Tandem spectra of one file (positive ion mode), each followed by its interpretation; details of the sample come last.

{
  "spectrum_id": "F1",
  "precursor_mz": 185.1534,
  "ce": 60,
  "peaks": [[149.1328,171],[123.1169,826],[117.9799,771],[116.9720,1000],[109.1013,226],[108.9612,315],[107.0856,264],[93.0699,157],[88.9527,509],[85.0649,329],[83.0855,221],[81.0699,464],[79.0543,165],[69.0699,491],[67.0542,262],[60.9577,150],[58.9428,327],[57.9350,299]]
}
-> Main product ions: 123.1169 C9H15+, 81.0699 C6H9+, 69.0699 C5H9+. Ion C11H21O2+, likely [M+H]+ of C11H20O2; structure open. Estimated probability 0.80. The spectrum may be mixed. RT 6.8 min.

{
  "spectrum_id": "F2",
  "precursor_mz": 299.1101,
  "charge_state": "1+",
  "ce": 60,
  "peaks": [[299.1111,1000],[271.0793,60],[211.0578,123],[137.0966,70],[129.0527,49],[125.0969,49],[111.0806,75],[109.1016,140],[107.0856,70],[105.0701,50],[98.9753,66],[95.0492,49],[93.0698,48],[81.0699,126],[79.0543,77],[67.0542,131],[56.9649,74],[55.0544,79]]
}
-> Tentatively Triethyl citrate, CCOC(=O)CC(O)(CC(=O)OCC)C(=O)OCC or a related isomer (C12H20O7, [M+Na]+). This scan alone may not settle the call. Estimated probability 0.53. RT 6.7 min.
Structure candidates for C12H20O7 [M+Na]+, most likely first: Triethyl citrate, CCOC(=O)CC(O)(CC(=O)OCC)C(=O)OCC, p=27%; other, p=73%

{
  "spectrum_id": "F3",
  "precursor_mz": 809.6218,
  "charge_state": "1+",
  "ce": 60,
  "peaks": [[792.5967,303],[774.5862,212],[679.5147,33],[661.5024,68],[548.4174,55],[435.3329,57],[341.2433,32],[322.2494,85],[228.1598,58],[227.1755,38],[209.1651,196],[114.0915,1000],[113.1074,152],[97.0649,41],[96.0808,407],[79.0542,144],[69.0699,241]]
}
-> Best ion formula, uncertain: C42H81N8O7+. Estimated probability 0.52. RT 6.6 min.
Structure candidates for C42H77N7O7 [M+NH4]+, most likely first: O=C1CCCCCNC(=O)CCCCCNC(=O)CCCCCNC(=O)CCCCCNC(=O)CCCCCNC(=O)CCCCCNC(=O)CCCCCN1, p=23%; other, p=77%

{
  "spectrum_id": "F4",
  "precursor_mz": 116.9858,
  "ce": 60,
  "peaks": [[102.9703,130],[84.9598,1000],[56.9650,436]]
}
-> Reads as inorganic or metal-containing ion. Estimated probability 0.80. RT 6.7 min.

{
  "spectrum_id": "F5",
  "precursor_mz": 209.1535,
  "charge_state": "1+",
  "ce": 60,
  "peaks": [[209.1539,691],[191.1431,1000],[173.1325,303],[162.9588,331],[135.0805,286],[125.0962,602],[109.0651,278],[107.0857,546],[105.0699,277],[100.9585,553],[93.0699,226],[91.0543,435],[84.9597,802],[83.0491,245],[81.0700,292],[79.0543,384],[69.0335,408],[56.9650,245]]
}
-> Main product ions: 191.1431 C13H19O+, 125.0962 C8H13O+, 107.0857 C8H11+. Ion C13H21O2+, likely [M+H]+ of C13H20O2; structure open. Estimated probability 0.73. RT 6.7 min.

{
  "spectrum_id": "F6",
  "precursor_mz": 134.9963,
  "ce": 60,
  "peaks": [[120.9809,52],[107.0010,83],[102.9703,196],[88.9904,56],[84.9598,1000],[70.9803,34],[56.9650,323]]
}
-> Likely calcium adduct ion: CaC2H7O4+. Estimated probability 0.78. RT 6.8 min.

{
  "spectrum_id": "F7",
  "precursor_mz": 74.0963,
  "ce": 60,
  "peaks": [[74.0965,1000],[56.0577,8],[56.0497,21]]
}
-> The ion is C4H12N+. This scan alone may not settle the call. RT 6.7 min.

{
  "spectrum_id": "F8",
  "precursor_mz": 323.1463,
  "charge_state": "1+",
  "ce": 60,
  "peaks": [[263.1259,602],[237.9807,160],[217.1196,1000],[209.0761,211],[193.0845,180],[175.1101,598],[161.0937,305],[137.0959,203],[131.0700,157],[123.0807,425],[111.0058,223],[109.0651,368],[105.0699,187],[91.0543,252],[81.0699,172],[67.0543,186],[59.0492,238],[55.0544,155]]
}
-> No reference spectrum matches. No confident formula. Neutral losses: C2H4O2 to 263.1259, C6H10O5 to 161.0937. Fragments with one fitting formula: 137.0959 C9H13O+, 123.0807 C8H11O+, 109.0651 C7H9O+, 91.0543 C7H7+, 59.0492 C3H7O+. Commonly read as 91.0543 (benzyl or tropylium), though other structures fit. RT 6.7 min.

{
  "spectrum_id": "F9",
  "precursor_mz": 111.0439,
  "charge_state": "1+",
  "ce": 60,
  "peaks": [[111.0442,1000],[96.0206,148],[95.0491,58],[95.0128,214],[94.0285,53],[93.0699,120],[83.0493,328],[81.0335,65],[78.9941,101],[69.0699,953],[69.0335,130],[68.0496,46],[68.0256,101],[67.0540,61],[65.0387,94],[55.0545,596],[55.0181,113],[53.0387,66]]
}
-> The ion is C6H7O2+. Estimated probability 1.00. RT 6.8 min.

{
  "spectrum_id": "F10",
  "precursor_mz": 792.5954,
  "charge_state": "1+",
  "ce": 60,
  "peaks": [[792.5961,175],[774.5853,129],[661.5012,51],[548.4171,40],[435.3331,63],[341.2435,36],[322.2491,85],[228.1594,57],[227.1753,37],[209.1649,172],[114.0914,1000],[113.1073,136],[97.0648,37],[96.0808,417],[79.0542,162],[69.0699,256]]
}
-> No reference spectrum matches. No confident formula. Neutral losses: H2O to 774.5853. Fragments with one fitting formula: 114.0914 C6H12NO+, 113.1073 C6H13N2+, 96.0808 C6H10N+, 79.0542 C6H7+, 69.0699 C5H9+. RT 6.6 min.

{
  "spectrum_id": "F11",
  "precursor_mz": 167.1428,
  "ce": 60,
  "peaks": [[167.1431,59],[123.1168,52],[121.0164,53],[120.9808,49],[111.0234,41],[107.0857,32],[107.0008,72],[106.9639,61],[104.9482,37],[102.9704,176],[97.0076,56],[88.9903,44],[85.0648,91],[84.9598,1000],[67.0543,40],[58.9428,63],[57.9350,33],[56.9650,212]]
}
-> The ion is C11H19O+. This ion alone may not settle the call. Some main peaks are unassigned, so the spectrum may be mixed. The spectrum may be mixed. RT 6.8 min.

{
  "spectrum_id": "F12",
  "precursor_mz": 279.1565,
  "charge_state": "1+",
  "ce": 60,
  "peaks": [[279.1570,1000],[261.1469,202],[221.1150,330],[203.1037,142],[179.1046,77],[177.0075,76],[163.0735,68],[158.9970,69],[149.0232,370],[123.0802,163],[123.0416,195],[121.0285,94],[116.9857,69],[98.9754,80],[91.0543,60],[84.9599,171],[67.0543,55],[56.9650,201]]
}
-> Ion C14H24NaO4+, likely [M+Na]+ of C14H24O4; structure open. Estimated probability 0.93. RT 6.8 min.

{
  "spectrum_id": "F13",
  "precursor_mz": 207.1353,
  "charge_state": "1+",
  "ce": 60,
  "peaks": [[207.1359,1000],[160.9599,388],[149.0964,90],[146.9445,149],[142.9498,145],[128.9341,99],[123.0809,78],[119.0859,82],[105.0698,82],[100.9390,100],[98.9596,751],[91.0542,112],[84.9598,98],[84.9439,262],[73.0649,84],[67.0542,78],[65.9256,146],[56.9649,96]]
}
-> Best ion formula, uncertain: C11H20NaO2+. Some main peaks are unassigned, so the spectrum may be mixed. RT 6.7 min.

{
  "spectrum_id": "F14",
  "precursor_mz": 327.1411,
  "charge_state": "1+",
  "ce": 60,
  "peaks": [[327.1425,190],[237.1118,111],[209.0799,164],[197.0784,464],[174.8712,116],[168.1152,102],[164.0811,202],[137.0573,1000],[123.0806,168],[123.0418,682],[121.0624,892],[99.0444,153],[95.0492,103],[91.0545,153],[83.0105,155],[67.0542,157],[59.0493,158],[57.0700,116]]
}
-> Ion C14H24NaO7+, likely [M+Na]+ of C14H24O7; structure open. Estimated probability 0.73. RT 6.7 min.

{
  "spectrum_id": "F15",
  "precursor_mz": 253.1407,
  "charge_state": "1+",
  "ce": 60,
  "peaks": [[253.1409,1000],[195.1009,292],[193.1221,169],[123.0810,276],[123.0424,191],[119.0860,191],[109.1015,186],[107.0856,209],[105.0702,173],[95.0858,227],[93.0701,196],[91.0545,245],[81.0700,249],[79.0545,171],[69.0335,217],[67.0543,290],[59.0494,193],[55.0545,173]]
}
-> Ion C12H22NaO4+, likely [M+Na]+ of C12H22O4; structure open. This scan alone may not settle the call. Estimated probability 0.88. RT 6.7 min.

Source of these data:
Source: Cormus domestica
Acquired on: Thermo Q Exactive Orbitrap
This injection: time: T1 (harvest ripening stage 1); material: fruit; method: positive mode, data-dependent top5 MS2; extract: ethanol:water 4:1; chromatography: Reversed phase; ACQUITY UPLC BEH C18 (100 x 2.1mm,1.7um)
Title: Metabolomics analysis of Cormus domestica (L.) fruits and the valorisation of an ethnobotanical heritage of culinary and medicinal uses in Italy
Repository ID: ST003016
